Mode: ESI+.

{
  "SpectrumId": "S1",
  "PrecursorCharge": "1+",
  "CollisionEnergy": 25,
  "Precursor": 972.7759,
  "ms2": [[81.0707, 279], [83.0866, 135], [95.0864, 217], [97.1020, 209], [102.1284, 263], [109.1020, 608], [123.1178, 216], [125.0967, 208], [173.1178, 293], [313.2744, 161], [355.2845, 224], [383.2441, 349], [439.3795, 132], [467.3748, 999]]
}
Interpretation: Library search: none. No formula scored well. By mass alone: 123.1178 C9H15+, 109.1020 C8H13+, 102.1284 C6H16N+, 97.1020 C7H13+, 95.0864 C7H11+, 83.0866 C6H11+, 81.0707 C6H9+. It comes off at 15.2 min.

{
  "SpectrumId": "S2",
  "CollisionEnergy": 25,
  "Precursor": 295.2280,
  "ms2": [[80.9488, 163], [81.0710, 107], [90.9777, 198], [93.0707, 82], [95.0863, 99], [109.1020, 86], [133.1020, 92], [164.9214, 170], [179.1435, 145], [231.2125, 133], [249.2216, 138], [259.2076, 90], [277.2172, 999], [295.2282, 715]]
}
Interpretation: The ion is C18H31O3+. It comes off at 15.2 min.

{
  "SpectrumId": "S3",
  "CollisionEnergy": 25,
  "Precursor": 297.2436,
  "ms2": [[81.0707, 390, "C6H9+"], [90.9774, 222], [95.0864, 486, "C7H11+"], [109.1021, 258, "C8H13+"], [121.1019, 327, "C9H13+"], [123.1173, 165, "C9H15+"], [135.1172, 293, "C10H15+"], [141.1279, 172, "C9H17O+"], [155.1434, 174, "C10H19O+"], [183.1385, 226], [243.2115, 179], [261.2230, 315, "C18H29O+"], [279.2325, 999], [297.2417, 168, "C18H33O3+ (precursor)"]]
}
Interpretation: The ion is C18H33O3+. (p = 1.00). It comes off at 15.2 min.

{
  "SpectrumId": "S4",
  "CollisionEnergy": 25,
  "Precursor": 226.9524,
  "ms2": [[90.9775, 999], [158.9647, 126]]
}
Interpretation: Probably not a sample metabolite as such: salt cluster ion, C3HO4F3Na3+. (p = 0.97). It comes off at 15.2 min.

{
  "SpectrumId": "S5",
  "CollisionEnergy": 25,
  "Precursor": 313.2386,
  "ms2": [[81.0709, 542, "C6H9+"], [83.0865, 444, "C6H11+"], [85.1020, 305, "C6H13+"], [90.9777, 564], [95.0864, 591, "C7H11+"], [97.1022, 390, "C7H13+"], [109.1021, 430, "C8H13+"], [111.1176, 235, "C8H15+"], [121.1018, 226, "C9H13+"], [123.1173, 255, "C9H15+"], [217.1965, 282, "C16H25+"], [271.2275, 999], [277.2172, 248], [295.2264, 309]]
}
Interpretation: The ion is C18H33O4+. (p = 0.98) The spectrum may be mixed. It comes off at 15.2 min.

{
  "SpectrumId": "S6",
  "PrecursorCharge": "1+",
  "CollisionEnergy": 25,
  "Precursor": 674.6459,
  "ms2": [[88.1130, 101, "C5H14N+"], [110.9109, 18], [373.7986, 21], [674.6451, 999, "C42H85NNaO3+ (precursor)"]]
}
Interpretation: Probably Cer 42:0;O2, C42H85NO3, as [M+Na]+. This ion alone may not settle the call. (p = 0.72). It comes off at 15.1 min.

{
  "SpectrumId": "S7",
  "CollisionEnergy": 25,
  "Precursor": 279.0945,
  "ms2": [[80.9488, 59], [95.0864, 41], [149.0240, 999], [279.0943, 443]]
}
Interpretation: The ion is C18H16OP+. Some main peaks are unassigned, so the spectrum may be mixed. The spectrum may be mixed. It comes off at 15.2 min.

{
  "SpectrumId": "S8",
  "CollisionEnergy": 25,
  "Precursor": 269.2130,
  "ms2": [[81.0707, 725, "C6H9+"], [93.0707, 999, "C7H9+"], [95.0864, 928, "C7H11+"], [107.0863, 579, "C8H11+"], [109.1019, 346, "C8H13+"], [119.0862, 528, "C9H11+"], [121.1018, 478, "C9H13+"], [133.1018, 322, "C10H13+"], [145.1015, 315, "C11H13+"], [159.1173, 343], [175.1485, 324], [189.1646, 404, "C14H21+"], [199.1490, 343, "C15H19+"], [213.1645, 759]]
}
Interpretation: Ion formula probably C16H29O3+. (p = 0.79) The spectrum may be mixed. It comes off at 15.1 min.

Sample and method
Source: Mus musculus
Mass spectrometer: Thermo Q Exactive Plus Orbitrap
Genotype: LBP overexpression knock-in (LBP KI/KI)
Method: positive mode, reversed phase C18
Material: liver
Treatment: normal diet
Time: 16 weeks
Sample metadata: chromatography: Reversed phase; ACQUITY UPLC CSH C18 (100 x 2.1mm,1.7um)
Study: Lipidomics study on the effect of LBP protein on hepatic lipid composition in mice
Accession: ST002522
